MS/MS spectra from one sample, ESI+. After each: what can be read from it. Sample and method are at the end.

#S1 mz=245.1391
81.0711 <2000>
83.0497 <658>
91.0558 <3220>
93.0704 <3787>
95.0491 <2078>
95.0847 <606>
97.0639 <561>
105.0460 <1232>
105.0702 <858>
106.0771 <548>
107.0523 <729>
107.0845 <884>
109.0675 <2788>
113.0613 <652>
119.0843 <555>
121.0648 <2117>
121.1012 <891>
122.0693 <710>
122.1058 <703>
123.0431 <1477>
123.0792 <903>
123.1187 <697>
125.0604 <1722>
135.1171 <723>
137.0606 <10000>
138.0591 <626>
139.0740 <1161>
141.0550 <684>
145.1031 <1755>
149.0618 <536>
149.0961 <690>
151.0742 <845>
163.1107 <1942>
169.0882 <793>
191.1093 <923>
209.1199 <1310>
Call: Best ion formula, uncertain: C12H21O5+. Much of the strong signal is not assigned to this ion. It comes off at 1.0 min.

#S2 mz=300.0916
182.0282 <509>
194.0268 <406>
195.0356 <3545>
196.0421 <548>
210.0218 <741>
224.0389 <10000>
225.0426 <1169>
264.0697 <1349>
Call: Precursor loses 2 H2O to 264.0697. Best ion formula, uncertain: C13H18NO5S+. Estimated probability 0.65. It comes off at 2.4 min.
Possible structures for C13H17NO5S [M+H]+ (probability): CC(C)(O)C(O)C(O)c1cc(O)cc2c1NC(=O)CS2 (in silico) (0.15) | something else (0.85)

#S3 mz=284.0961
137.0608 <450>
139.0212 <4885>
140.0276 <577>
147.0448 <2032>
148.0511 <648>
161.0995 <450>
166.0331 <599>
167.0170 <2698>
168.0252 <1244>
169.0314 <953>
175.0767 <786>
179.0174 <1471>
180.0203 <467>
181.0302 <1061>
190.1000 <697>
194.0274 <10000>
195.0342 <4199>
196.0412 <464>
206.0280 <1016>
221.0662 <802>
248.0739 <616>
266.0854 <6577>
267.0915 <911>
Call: Precursor loses H2O to 266.0854. C13H18NO4S+; most likely C13H17NO4S as [M+H]+. No structure assigned. Estimated probability 0.70. It comes off at 2.4 min.
Possible structures for C13H17NO4S [M+H]+ (probability): Gliomastin B, CC(C)(O)C(O)Cc1cc(O)cc2c1NC(=O)CS2 (0.39) | something else (0.61)

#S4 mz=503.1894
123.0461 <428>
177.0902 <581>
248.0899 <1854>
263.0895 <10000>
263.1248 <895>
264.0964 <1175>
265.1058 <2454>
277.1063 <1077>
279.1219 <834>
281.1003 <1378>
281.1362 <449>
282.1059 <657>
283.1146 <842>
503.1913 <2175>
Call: Ion formula C24H32NaO10+; adduct and structure open. A better scan would help confirm this. Estimated probability 0.91. It comes off at 2.7 min.

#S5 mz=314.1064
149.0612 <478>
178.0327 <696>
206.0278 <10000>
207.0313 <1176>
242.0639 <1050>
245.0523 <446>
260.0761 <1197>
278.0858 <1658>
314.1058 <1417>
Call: Precursor loses 2 H2O to 278.0858, 3 H2O to 260.0761. It comes off at 2.8 min.

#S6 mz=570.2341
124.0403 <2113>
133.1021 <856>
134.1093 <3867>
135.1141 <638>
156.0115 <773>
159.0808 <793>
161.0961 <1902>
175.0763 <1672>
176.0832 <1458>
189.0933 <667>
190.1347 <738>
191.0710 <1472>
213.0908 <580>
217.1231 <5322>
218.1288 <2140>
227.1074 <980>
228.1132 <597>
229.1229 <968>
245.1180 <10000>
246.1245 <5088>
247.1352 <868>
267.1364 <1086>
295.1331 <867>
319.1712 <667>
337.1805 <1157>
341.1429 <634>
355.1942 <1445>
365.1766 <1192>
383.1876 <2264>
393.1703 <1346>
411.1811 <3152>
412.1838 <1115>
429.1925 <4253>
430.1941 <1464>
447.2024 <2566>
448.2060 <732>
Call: Small ions: 133.1021 C10H13+, 124.0403 C6H6NO2+. It comes off at 2.8 min.

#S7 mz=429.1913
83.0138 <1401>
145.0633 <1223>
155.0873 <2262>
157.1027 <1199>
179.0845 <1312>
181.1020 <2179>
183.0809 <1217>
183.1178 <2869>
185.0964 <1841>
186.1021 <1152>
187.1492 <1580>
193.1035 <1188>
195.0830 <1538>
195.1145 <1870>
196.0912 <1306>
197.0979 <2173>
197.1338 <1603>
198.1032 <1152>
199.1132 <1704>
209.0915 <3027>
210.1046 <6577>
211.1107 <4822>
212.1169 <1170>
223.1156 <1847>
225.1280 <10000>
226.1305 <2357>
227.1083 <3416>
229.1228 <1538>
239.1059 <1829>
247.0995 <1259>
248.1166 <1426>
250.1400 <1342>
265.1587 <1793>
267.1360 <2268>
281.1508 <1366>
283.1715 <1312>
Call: Best ion formula, uncertain: C24H29O7+. It comes off at 3.0 min.

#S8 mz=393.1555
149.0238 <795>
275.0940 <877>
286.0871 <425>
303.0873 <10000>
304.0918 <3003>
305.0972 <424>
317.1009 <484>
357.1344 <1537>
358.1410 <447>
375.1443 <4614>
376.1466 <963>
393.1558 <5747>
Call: Precursor loses H2O to 375.1443, 2 H2O to 357.1344. C20H25O8+; most likely C20H24O8 as [M+H]+. No structure assigned. Estimated probability 0.80. It comes off at 3.5 min.

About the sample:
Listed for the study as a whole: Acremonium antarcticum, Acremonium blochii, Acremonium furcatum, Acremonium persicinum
Mass spectrometer: impact HD
Study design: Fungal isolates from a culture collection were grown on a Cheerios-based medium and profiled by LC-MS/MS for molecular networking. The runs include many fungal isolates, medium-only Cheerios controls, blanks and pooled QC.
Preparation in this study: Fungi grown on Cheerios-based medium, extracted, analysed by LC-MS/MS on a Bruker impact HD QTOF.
Method: LC-MS/MS, Bruker impact HD
Medium: Cheerios-based medium
Project: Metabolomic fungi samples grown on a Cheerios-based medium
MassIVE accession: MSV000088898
